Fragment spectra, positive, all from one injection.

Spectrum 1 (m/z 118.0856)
(80.944 20)
(102.056 23) C4H8NO2+ loss of CH4
(118.086 100) precursor
-> Ion formula C5H12NO2+; adduct and structure open. This scan alone may not settle the call. (p = 0.97). It comes off at 1.0 min.

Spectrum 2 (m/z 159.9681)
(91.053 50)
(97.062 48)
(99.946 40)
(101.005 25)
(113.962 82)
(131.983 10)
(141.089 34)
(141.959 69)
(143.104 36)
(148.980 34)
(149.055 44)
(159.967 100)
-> Reads as inorganic or metal-containing ion. This scan alone may not settle the call. (p = 0.71). It comes off at 1.2 min.

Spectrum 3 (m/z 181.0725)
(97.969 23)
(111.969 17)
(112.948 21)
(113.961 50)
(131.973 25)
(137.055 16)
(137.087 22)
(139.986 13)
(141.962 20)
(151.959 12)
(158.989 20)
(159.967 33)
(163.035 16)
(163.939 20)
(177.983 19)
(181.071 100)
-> Reads as inorganic or metal-containing ion. This scan alone may not settle the call. (p = 0.72). It comes off at 1.2 min.

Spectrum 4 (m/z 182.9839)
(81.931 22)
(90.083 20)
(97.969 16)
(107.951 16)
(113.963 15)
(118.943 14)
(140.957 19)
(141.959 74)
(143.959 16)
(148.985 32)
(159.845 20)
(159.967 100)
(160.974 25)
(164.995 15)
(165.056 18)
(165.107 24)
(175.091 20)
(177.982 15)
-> Reads as inorganic or metal-containing ion. This scan alone may not settle the call. (p = 0.76). It comes off at 1.0 min.

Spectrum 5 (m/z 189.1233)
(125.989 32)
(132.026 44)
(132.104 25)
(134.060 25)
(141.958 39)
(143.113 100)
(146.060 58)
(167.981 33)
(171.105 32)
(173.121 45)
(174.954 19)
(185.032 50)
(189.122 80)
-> Best ion formula, uncertain: C8H17N2O3+. Some main peaks are unassigned, so the spectrum may be mixed. It comes off at 1.0 min.

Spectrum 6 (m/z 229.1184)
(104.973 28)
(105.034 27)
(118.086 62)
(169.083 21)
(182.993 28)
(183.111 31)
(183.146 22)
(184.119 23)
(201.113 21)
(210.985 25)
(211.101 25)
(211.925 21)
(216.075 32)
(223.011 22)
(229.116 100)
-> Ion formula C10H17N2O4+; adduct and structure open. This scan alone may not settle the call. It comes off at 1.1 min.

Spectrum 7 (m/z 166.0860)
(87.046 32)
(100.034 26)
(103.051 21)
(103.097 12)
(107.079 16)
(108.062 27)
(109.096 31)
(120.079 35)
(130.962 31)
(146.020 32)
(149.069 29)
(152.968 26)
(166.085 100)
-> Best ion formula, uncertain: C9H12NO2+. Some main peaks are unassigned, so the spectrum may be mixed. It comes off at 1.0 min.

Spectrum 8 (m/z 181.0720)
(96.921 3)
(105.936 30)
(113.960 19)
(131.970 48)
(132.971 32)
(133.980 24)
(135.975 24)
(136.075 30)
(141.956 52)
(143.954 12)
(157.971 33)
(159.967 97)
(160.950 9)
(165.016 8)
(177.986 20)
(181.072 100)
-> Best ion formula, uncertain: C7H9N4O2+. This spectrum alone may not be enough to confirm it. Some main peaks are unassigned, so the spectrum may be mixed. It comes off at 1.0 min.

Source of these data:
Organism or sample type: Homo sapiens
Mass spectrometer: maXis
Method: C18 positive ESI, maXis Q-TOF
Clinical group: healthy
Time: week 9
Material: skin swab, Foot
Treatment: personal products resumed
Title: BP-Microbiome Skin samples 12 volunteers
